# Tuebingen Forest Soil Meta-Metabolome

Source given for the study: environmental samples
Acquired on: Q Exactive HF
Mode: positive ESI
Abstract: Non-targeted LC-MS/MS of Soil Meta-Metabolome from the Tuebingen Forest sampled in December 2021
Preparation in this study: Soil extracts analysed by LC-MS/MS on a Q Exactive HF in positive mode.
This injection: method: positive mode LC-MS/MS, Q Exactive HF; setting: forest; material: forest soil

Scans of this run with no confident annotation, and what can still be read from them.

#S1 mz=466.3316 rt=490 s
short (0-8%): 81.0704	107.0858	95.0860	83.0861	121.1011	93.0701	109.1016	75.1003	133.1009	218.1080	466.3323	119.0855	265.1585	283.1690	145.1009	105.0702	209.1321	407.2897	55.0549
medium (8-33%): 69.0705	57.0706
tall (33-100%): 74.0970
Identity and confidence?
Best ion formula, uncertain: C30H44NO3+. This ion alone may not settle the call. Confidence 0.60.
Fragment ions: 57.0706: C4H9+; 69.0705: C5H9+; 74.0970: C4H12N+; 81.0704: C6H9+; 83.0861: C6H11+; 93.0701: C7H9+; 95.0860: C7H11+; 107.0858: C8H11+; 109.1016: C8H13+; 466.3323: precursor

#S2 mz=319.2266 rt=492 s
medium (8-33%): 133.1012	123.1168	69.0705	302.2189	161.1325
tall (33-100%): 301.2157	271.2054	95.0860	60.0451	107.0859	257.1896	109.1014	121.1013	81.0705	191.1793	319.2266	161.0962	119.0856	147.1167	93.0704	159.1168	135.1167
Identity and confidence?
C20H31O3+; most likely C20H30O3 as [M+H]+. No structure assigned. Confidence 0.84.
Fragment ions: 69.0705: C5H9+; 81.0705: C6H9+; 93.0704: C7H9+; 95.0860: C7H11+; 107.0859: C8H11+; 109.1014: C8H13+; 119.0856: C9H11+; 161.0962: C11H13O+; 161.1325: C12H17+; 191.1793: C14H23+; 257.1896: C18H25O+ (C2H6O2 lost); 271.2054: C19H27O+ (CH4O2 lost); 301.2157: C20H29O2+ (H2O lost); 319.2266: precursor
Chance of each structure for C20H30O3 [M+H]+: CC1(C)CCCC2(C)C1CCC1(C)OC(C(C=O)=CC=O)CC12 (0.19); CC1(C)CCCC2(C)C1CCC13COC(CC(C=O)=CCC12)O3 (0.09); CC1(C)CCCC23COC(C)(CCC12)C3CC=C(C=O)CC=O (0.06); other (0.66)

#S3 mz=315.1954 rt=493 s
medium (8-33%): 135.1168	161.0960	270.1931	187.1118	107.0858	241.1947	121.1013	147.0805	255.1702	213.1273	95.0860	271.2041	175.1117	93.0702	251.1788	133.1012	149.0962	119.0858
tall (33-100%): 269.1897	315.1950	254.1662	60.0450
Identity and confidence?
C20H27O3+; most likely C20H26O3 as [M+H]+. No structure assigned. Confidence 0.84.
Fragment ions: 93.0702: C7H9+; 95.0860: C7H11+; 107.0858: C8H11+; 119.0858: C9H11+; 149.0962: C10H13O+; 161.0960: C11H13O+; 175.1117: C12H15O+; 187.1118: C13H15O+; 213.1273: C15H17O+; 241.1947: C18H25+ (C2H2O3 lost); 254.1662: C18H22O+•; 269.1897: C19H25O+ (CH2O2 lost); 315.1950: precursor
Chance of each structure for C20H26O3 [M+H]+: C=CC1(C)C=C2CCC3C(C)(C(=O)O)CCCC3(C)C2=CC1=O (in silico) (0.18); 12-Oxograndiflorenic acid, C=C1CC23CCC4C(C)(C(=O)O)CCCC4(C)C2=CC(=O)C1C3 (0.11); other (0.71)
